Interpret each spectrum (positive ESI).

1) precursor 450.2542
{[258.129,8] C19H16N+ (loss of C11H16N2O)|[285.139,25] C20H17N2+ (loss of C10H15NO)|[301.134,17]|[301.171,21] C21H21N2+ (loss of C9H11NO)|[329.202,21] C23H25N2+ (loss of C7H7NO)|[330.206,7]|[377.160,16]|[378.163,7]|[391.181,5] C27H23N2O+ (loss of C3H9N)|[392.186,7]|[405.194,6]|[406.192,133] C27H24N3O+ (loss of C3H8)|[407.195,51]|[420.207,20]|[421.213,27]|[450.255,1000] C30H32N3O+ precursor}
Annotation: C30H32N3O+; most likely C30H31N3O as [M+H]+. No structure assigned. (p = 0.75). tR 1227 s.

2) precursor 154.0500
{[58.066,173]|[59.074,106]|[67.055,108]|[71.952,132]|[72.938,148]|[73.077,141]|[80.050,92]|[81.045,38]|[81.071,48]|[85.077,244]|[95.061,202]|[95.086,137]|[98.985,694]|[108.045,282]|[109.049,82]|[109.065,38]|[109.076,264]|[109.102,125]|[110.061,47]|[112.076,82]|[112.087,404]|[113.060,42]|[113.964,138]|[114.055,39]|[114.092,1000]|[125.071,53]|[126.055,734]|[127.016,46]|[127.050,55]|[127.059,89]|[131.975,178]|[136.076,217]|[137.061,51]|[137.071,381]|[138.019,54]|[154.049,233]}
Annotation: C7H8NO3+; most likely C7H7NO3 as [M+H]+. No structure assigned. Some main peaks are unassigned, so the spectrum may be mixed. tR 1229 s.

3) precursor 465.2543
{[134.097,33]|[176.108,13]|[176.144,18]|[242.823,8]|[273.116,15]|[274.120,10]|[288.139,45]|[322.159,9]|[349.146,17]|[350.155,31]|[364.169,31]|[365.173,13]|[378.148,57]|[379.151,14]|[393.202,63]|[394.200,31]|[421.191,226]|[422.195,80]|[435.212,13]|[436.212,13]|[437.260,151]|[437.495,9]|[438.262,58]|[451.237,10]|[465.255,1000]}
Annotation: Precursor loses CO to 437.260. By mass alone: 134.097 C9H12N+. Formula: undetermined. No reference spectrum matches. tR 1227 s.

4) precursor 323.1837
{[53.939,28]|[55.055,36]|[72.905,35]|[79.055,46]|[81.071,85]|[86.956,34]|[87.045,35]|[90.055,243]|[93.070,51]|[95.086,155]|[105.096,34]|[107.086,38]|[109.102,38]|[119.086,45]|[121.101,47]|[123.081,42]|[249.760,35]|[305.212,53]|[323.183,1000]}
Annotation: By mass alone: 123.081 C8H11O+, 121.101 C9H13+, 119.086 C9H11+, 109.102 C8H13+, 107.086 C8H11+, 95.086 C7H11+, 93.070 C7H9+, 90.055 C3H8NO2+, 87.045 C4H7O2+, 81.071 C6H9+, 79.055 C6H7+. Formula: undetermined. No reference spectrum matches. tR 1232 s.

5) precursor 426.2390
{[72.082,116] C4H10N+|[128.062,20]|[129.070,88] C10H9+|[157.065,1000] C11H9O+|[158.068,122]|[171.138,20]|[228.138,47]|[256.134,281] C16H18NO2+ (loss of C8H14N2O2)|[257.136,44]|[327.171,243] C19H23N2O3+ (loss of C5H9NO)|[328.173,74]}
Annotation: Ion formula probably C24H32N3O4+. (p = 0.61). tR 1224 s.

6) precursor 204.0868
{[57.071,161] C4H9+ (loss of C4H5NO5)|[60.045,32]|[61.029,49] C2H5O2+ (loss of C6H9NO3)|[67.055,32]|[69.034,213] C4H5O+ (loss of C4H9NO4)|[72.045,47] C3H6NO+ (loss of C5H8O4)|[73.029,35]|[80.050,36]|[81.034,295] C5H5O+ (loss of C3H9NO4)|[84.045,123] C4H6NO+ (loss of C4H8O4)|[85.029,457] C4H5O2+ (loss of C4H9NO3)|[93.071,44] C7H9+ (loss of CH5NO5)|[97.029,467] C5H5O2+ (loss of C3H9NO3)|[98.061,63] C5H8NO+ (loss of C3H6O4)|[99.045,62] C5H7O2+ (loss of C3H7NO3)|[105.070,29]|[108.045,35]|[109.029,202] C6H5O2+ (loss of C2H9NO3)|[116.072,39]|[121.028,33]|[126.055,231] C6H8NO2+ (loss of C2H6O3)|[127.039,224] C6H7O3+ (loss of C2H7NO2)|[138.055,41] C7H8NO2+ (loss of CH6O3)|[144.066,226] C6H10NO3+ (loss of C2H4O2)|[149.024,1000]|[158.081,36]|[159.117,47]|[162.076,49] C6H12NO4+ (loss of C2H2O)|[163.112,43]|[187.060,44]|[187.087,131]|[204.086,150] C8H14NO5+ precursor}
Annotation: The ion is C8H14NO5+. (p = 0.99). tR 1228 s.

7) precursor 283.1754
{[67.055,220] C5H7+|[69.070,242] C5H9+|[71.050,77] C4H7O+|[73.029,54] C3H5O2+|[80.949,52]|[81.070,199] C6H9+|[83.086,75] C6H11+|[85.065,67] C5H9O+ (loss of C7H18O6)|[89.060,970] C4H9O2+ (loss of C8H18O5)|[90.056,170]|[93.070,91] C7H9+ (loss of C5H18O7)|[95.050,47] C6H7O+ (loss of C6H20O6)|[95.086,292] C7H11+ (loss of C5H16O7)|[97.065,55] C6H9O+ (loss of C6H18O6)|[105.071,42] C8H9+ (loss of C4H18O7)|[107.070,46] C4H11O3+ (loss of C8H16O4)|[107.086,71] C8H11+ (loss of C4H16O7)|[109.102,68] C8H13+ (loss of C4H14O7)|[111.044,62] C6H7O2+ (loss of C6H20O5)|[113.060,172] C6H9O2+ (loss of C6H18O5)|[114.962,1000]|[121.065,80] C8H9O+ (loss of C4H18O6)|[121.101,53] C9H13+ (loss of C3H14O7)|[133.086,526] C6H13O3+ (loss of C6H14O4)|[135.117,91] C10H15+ (loss of C2H12O7)|[147.044,91]|[153.128,160] C10H17O+ (loss of C2H10O6)|[153.829,39]|[171.024,205]|[171.139,62] C10H19O2+ (loss of C2H8O5)|[177.113,71] C8H17O4+ (loss of C4H10O3)|[227.086,76]|[239.149,47] C10H23O6+ (loss of C2H4O)|[265.181,78]|[265.217,83]|[283.176,75] C12H27O7+ precursor}
Annotation: Ion formula probably C12H27O7+. (p = 0.78). tR 1225 s.

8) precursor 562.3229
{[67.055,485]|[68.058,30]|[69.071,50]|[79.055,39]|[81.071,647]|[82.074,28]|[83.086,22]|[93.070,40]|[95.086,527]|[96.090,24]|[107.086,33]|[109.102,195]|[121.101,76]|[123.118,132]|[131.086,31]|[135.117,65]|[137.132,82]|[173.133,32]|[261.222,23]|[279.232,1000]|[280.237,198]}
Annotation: Tentative formulas, best first: C27H48NO11+ (70% of fragment height). Under C27H48NO11+: fragment formulas: 279.232 C18H31O2+, 137.132 C10H17+, 135.117 C10H15+, 123.118 C9H15+, 121.101 C9H13+, 109.102 C8H13+, 95.086 C7H11+, 81.071 C6H9+, 69.071 C5H9+, 67.055 C5H7+. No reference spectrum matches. tR 1224 s.

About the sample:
Organism: Cyrtopodium glutiniferum
Instrument: Q Exactive Plus
Preparation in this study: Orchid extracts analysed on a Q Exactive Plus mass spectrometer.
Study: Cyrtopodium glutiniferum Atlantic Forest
